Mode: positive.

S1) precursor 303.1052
128.0818 / 1
144.1023 / 1
245.0997 / 12 [C9H18NaO6+ (C2H2O2 lost)]
285.1223 / 1
303.1054 / 100 [C11H20NaO8+ precursor]
Ion formula probably C11H20NaO8+. A better scan would help confirm this. Estimated probability 0.74. It comes off at 3.4 min.

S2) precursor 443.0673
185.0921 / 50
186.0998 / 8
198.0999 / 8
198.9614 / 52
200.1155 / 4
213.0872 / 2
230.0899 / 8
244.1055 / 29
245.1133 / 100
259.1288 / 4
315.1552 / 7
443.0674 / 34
Formula candidates: C18H20ClN2O7S+ (score 0.09, explains 94%). It comes off at 3.3 min.

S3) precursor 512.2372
84.0446 / 5
87.0443 / 9 [C4H7O2+]
89.0599 / 100 [C4H9O2+]
95.0493 / 3
99.0440 / 3
123.0805 / 3
125.0600 / 3
128.0706 / 3
133.0861 / 82 [C6H13O3+]
147.0804 / 3
170.0812 / 7 [C8H12NO3+]
177.1123 / 26 [C8H17O4+]
201.0912 / 3
221.1382 / 4
239.1486 / 4
283.1755 / 3
327.2014 / 4
341.1382 / 3
371.2289 / 3
415.2542 / 80 [C18H39O10+ (H3NO3S lost)]
431.1343 / 4
432.2808 / 19
448.1595 / 3
459.1246 / 3
476.1524 / 3
477.1467 / 4
494.2030 / 5
495.1519 / 5
[M+NH4]+ of C18H38O13S; best candidate, uncertain: O=S(=O)(O)OCCOCCOCCOCCOCCOCCOCCOCCOCCO. Class: Organic sulfuric acids and derivatives. Estimated probability 0.70. It comes off at 3.5 min.
Candidates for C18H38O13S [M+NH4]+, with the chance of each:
O=S(=O)(O)OCCOCCOCCOCCOCCOCCOCCOCCOCCO 70%
other 30%

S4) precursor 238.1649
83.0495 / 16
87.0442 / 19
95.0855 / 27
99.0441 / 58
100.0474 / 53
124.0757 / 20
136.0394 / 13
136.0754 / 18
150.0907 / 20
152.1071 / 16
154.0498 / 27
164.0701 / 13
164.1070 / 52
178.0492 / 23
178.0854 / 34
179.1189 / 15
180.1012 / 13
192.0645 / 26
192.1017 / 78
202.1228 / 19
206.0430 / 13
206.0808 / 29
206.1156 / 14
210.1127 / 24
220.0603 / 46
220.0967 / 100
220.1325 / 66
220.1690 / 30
Ion formula C10H24NO5+; adduct and structure open. A better scan would help confirm this. It comes off at 3.4 min.

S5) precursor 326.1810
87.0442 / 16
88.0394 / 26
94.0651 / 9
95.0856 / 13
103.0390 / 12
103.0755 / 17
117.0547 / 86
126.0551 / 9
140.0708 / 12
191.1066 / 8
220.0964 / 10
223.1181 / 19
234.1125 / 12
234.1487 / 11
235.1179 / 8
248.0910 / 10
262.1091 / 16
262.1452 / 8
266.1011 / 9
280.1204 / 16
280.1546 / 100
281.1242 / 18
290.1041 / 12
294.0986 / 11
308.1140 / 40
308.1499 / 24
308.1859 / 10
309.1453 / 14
Ion formula probably C13H28NO8+. It comes off at 3.5 min.

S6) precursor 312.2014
87.0442 / 4 [C4H7O2+]
89.0598 / 27 [C4H9O2+]
101.0598 / 18 [C5H9O2+]
117.0547 / 100 [C5H9O3+]
121.0860 / 3
133.0860 / 26 [C6H13O3+]
145.0495 / 6 [C6H9O4+]
145.0861 / 8 [C7H13O3+]
152.0707 / 5 [C8H10NO2+]
161.0810 / 9 [C7H13O4+]
177.1121 / 4 [C8H17O4+]
198.0760 / 6
202.1226 / 3
203.1068 / 3
207.1230 / 5 [C9H19O5+]
220.0966 / 4
222.1128 / 4
230.1171 / 3
248.0930 / 5
248.1286 / 8
266.1033 / 5
266.1393 / 9
267.1441 / 60 [C11H23O7+ (C2H7N lost)]
276.0884 / 4
276.1245 / 6
294.0982 / 12
294.1349 / 14
295.1753 / 10 [C13H27O7+ (NH3 lost)]
Ion C13H30NO7+, likely [M+NH4]+ of C13H26O7; structure open. Estimated probability 0.75. It comes off at 3.3 min.

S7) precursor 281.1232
87.0443 / 6 [C4H7O2+]
103.0391 / 21 [C4H7O3+]
103.0754 / 17 [C5H11O2+]
105.0700 / 5 [C8H9+]
117.0547 / 100 [C5H9O3+]
119.0857 / 5 [C9H11+]
124.0758 / 6
133.0649 / 5 [C9H9O+]
145.1013 / 4
147.0806 / 5 [C10H11O+]
148.0755 / 5
161.0963 / 5
167.0816 / 6
175.0749 / 5
176.0704 / 5
189.0898 / 6
193.0845 / 4
217.0850 / 5
217.1207 / 6
218.1179 / 5
235.0973 / 5
235.1483 / 5
236.1284 / 5
249.0892 / 9
249.1237 / 10
263.1021 / 7
263.1387 / 16
264.1237 / 11
[M+H]+ of C11H20O8; a weak lead is COC(=O)COCCOCCOCCOCC(=O)O or something close to it. Estimated probability 0.50. It comes off at 3.5 min.
Candidates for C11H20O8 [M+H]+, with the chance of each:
COC(=O)COCCOCCOCCOCC(=O)O 27%
other 73%

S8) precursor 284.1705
87.0441 / 2
89.0598 / 19 [C4H9O2+]
103.0390 / 3
117.0546 / 100 [C5H9O3+]
121.0859 / 2
133.0860 / 16 [C6H13O3+]
161.0811 / 5
207.1226 / 3
266.1027 / 3
267.1441 / 21 [C11H23O7+ (NH3 lost)]
[M+NH4]+ of C11H22O7; best candidate, uncertain: COC(=O)COCCOCCOCCOCCO. Class: Carboxylic acids and derivatives. Estimated probability 0.69. It comes off at 3.5 min.
Candidates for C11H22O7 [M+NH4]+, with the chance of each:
COC(=O)COCCOCCOCCOCCO 69%
other 31%

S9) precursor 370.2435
87.0442 / 5 [C4H7O2+]
89.0598 / 100 [C4H9O2+]
133.0860 / 70 [C6H13O3+]
177.1124 / 18 [C8H17O4+]
183.0780 / 4
246.1111 / 3
274.1099 / 3
278.1053 / 4
283.1757 / 3
288.0888 / 4
288.1259 / 4
289.1077 / 6
292.1196 / 4
306.0999 / 6
306.1360 / 5
307.1201 / 4
316.1202 / 4
317.1024 / 5
324.1084 / 4
324.1453 / 4
327.2016 / 26 [C14H31O8+ (C2H5N lost)]
334.0936 / 5
334.1310 / 8
335.1144 / 8
352.1038 / 7
352.1412 / 12
352.1753 / 4
353.1233 / 7
Ion C16H36NO8+, likely [M+NH4]+ of C16H32O8; structure open. Estimated probability 0.85. It comes off at 3.3 min.
Candidates, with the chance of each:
NCCOCCOCCOCCOCCOCCOCCOCCO as [M+H]+ 14%
1,4,7,10,13,16,19,22-octaoxacyclotetracosane, C1COCCOCCOCCOCCOCCOCCOCCO1 as [M+NH4]+ 5%
other 81%

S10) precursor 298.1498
87.0441 / 2
103.0390 / 17 [C4H7O3+]
103.0754 / 19 [C5H11O2+]
117.0546 / 100 [C5H9O3+]
161.0809 / 5 [C7H13O4+]
221.1021 / 2
223.1178 / 8 [C9H19O6+ (C2H5NO2 lost)]
235.1177 / 4 [C10H19O6+ (CH5NO2 lost)]
281.1233 / 5 [C11H21O8+ (NH3 lost)]
[M+NH4]+ of C11H20O8; best candidate, uncertain: COC(=O)COCCOCCOCCOCC(=O)O. Class: Carboxylic acids and derivatives. Estimated probability 0.57. It comes off at 3.5 min.
Candidates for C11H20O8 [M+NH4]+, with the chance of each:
COC(=O)COCCOCCOCCOCC(=O)O 57%
other 43%

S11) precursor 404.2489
87.0442 / 100 [C4H7O2+]
89.0598 / 16 [C4H9O2+]
95.0491 / 3
113.0598 / 11 [C6H9O2+]
117.0910 / 2
131.0704 / 14 [C6H11O3+]
133.0860 / 11 [C6H13O3+]
157.0861 / 3
175.0967 / 9 [C8H15O4+]
219.1228 / 3
351.2018 / 5 [C16H31O8+ (2 H2O + NH3 lost)]
Ion formula probably C16H38NO10+. Another ion of the same compound would help confirm this. Estimated probability 0.73. It comes off at 3.3 min.

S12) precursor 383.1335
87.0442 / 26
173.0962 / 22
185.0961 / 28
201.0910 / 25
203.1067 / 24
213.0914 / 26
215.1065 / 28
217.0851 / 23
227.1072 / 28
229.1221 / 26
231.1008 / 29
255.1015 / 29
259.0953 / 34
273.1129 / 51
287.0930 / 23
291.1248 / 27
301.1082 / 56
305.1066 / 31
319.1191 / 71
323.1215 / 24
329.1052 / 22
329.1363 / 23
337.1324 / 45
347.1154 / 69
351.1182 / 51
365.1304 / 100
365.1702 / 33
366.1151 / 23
Small ions: 87.0442 C4H7O2+. It comes off at 3.4 min.

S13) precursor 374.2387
87.0442 / 100 [C4H7O2+]
89.0598 / 24 [C4H9O2+]
95.0492 / 3
103.0391 / 9 [C4H7O3+]
103.0754 / 3
105.0432 / 2
113.0598 / 7 [C6H9O2+]
117.0911 / 3
131.0704 / 30 [C6H11O3+]
133.0860 / 13 [C6H13O3+]
175.0967 / 9 [C8H15O4+]
177.1124 / 4 [C8H17O4+]
201.1117 / 2
207.1227 / 3
219.1229 / 11
239.1492 / 5 [C10H23O6+]
269.1601 / 2
307.1754 / 6 [C14H27O7+ (CH9NO2 lost)]
Ion formula probably C15H36NO9+. Estimated probability 0.66. It comes off at 3.5 min.
Candidates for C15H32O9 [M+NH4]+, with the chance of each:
COC(O)COCCOCCOCCOCCOCCOCCO 41%
other 59%

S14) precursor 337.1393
145.1011 / 6 [C11H13+]
157.1012 / 6 [C12H13+]
159.0804 / 5 [C11H11O+]
161.0961 / 5 [C11H13O+]
173.0960 / 6 [C12H13O+]
185.0957 / 6 [C13H13O+]
189.0902 / 5 [C12H13O2+]
203.1059 / 7 [C13H15O2+]
213.0897 / 5
227.1064 / 7 [C15H15O2+]
231.1026 / 8 [C14H15O3+]
245.1185 / 7
255.1006 / 5
259.1062 / 6
273.1153 / 12
274.1080 / 6 [C15H16NO4+ (CH5NO2 lost)]
277.1168 / 10
287.1028 / 9 [C15H15N2O4+ (CH6O2 lost)]
291.1315 / 15
292.1169 / 6
301.1124 / 9
305.1134 / 26 [C15H17N2O5+ (CH4O lost)]
305.1502 / 6
319.0893 / 5
319.1275 / 38
319.1645 / 15
320.1136 / 8 [C16H18NO6+ (NH3 lost)]
337.1394 / 100 [C16H21N2O6+ precursor]
Ion formula C16H21N2O6+; adduct and structure open. Estimated probability 0.95. It comes off at 3.4 min.

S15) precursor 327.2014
87.0442 / 4 [C4H7O2+]
89.0598 / 100 [C4H9O2+]
107.0702 / 3
133.0860 / 56 [C6H13O3+]
161.0962 / 2
173.0959 / 2
177.1122 / 11 [C8H17O4+]
189.0909 / 3
203.1061 / 3
217.0859 / 4
219.1011 / 2
221.0794 / 2
230.1390 / 3
235.0943 / 3
245.0807 / 2
245.1165 / 3
263.0922 / 5
263.1298 / 2
281.0983 / 3
281.1565 / 3
291.0872 / 3
291.1265 / 3
292.1189 / 2
295.1295 / 3
309.0981 / 4
309.1438 / 7
310.1282 / 4
327.1990 / 17 [C14H31O8+ precursor]
[M+H]+ of C14H30O8; probably heptaethylene glycol, OCCOCCOCCOCCOCCOCCOCCO or a near isomer. Estimated probability 0.70. It comes off at 3.4 min.
Candidates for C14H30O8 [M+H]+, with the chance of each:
heptaethylene glycol, OCCOCCOCCOCCOCCOCCOCCO 14%
other 86%

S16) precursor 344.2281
87.0441 / 5 [C4H7O2+]
89.0598 / 100 [C4H9O2+]
107.0704 / 3
117.0547 / 4 [C5H9O3+]
133.0860 / 71 [C6H13O3+]
177.1122 / 19 [C8H17O4+]
221.1382 / 3
239.1491 / 3
283.1752 / 3
327.2015 / 39 [C14H31O8+ (NH3 lost)]
[M+NH4]+ of C14H30O8; best candidate, uncertain: heptaethylene glycol, OCCOCCOCCOCCOCCOCCOCCO. Class: Organooxygen compounds. Estimated probability 0.56. It comes off at 3.4 min.
Candidates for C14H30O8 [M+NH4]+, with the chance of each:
heptaethylene glycol, OCCOCCOCCOCCOCCOCCOCCO 56%
other 44%

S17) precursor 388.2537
87.0442 / 5 [C4H7O2+]
89.0598 / 100 [C4H9O2+ (*CCOCCO)]
107.0704 / 3
133.0860 / 79 [C6H13O3+ (*CCOCCOCCO)]
177.1123 / 20 [C8H17O4+ (*CCOCCOCCOCCO)]
221.1390 / 3
239.1494 / 4 [C10H23O6+ (*OCCOCCOCCOCCOCCO)]
283.1756 / 4 [C12H27O7+ (*OCCOCCOCCOCCOCCOCCO)]
307.1228 / 3
327.2016 / 53 [C14H31O8+ (*OCCOCCOCCOCCOCCOCCOCCO)]
335.1184 / 3
353.1299 / 4
370.1840 / 3
Likely Octaethylene glycol, OCCOCCOCCOCCOCCOCCOCCOCCO (C16H34O9, [M+NH4]+). Class: Organooxygen compounds. Estimated probability 0.88. It comes off at 3.3 min.
Candidates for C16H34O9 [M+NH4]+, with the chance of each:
Octaethylene glycol, OCCOCCOCCOCCOCCOCCOCCOCCO 88%
other 12%

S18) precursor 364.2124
95.0492 / 1
101.0599 / 2 [C5H9O2+]
107.0856 / 1
110.0602 / 1 [C6H8NO+]
124.0758 / 1
124.1123 / 4 [C8H14N+]
125.0598 / 1
194.1177 / 3 [C11H16NO2+]
258.1141 / 1
272.0955 / 1
272.1302 / 1
300.1264 / 2
301.1216 / 1
304.1255 / 1
311.1146 / 1
314.1760 / 2 [C19H24NO3+ (CH6O2 lost)]
318.1375 / 2
318.1724 / 1
323.1216 / 1
328.1208 / 1
332.1289 / 1
332.1864 / 24 [C19H26NO4+ (CH4O lost)]
346.1335 / 4
346.1679 / 2
346.2104 / 1
347.1236 / 2
347.1645 / 1
364.2142 / 100 [C20H30NO5+ precursor]
Ion C20H30NO5+, likely [M+H]+ of C20H29NO5; structure open. Estimated probability 0.80. It comes off at 3.5 min.

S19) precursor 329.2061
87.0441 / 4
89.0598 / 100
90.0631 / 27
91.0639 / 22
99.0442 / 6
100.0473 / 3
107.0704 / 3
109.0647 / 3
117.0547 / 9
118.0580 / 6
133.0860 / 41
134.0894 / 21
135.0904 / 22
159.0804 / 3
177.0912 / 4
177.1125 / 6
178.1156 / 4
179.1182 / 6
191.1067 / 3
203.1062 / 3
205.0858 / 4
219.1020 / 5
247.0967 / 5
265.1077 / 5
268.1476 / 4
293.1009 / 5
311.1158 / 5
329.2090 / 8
Small ions: 133.0860 C6H13O3+, 117.0547 C5H9O3+, 99.0442 C5H7O2+, 89.0598 C4H9O2+. It comes off at 3.3 min.

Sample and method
Source given for the study: environmental samples
Instrument: Q Exactive
Study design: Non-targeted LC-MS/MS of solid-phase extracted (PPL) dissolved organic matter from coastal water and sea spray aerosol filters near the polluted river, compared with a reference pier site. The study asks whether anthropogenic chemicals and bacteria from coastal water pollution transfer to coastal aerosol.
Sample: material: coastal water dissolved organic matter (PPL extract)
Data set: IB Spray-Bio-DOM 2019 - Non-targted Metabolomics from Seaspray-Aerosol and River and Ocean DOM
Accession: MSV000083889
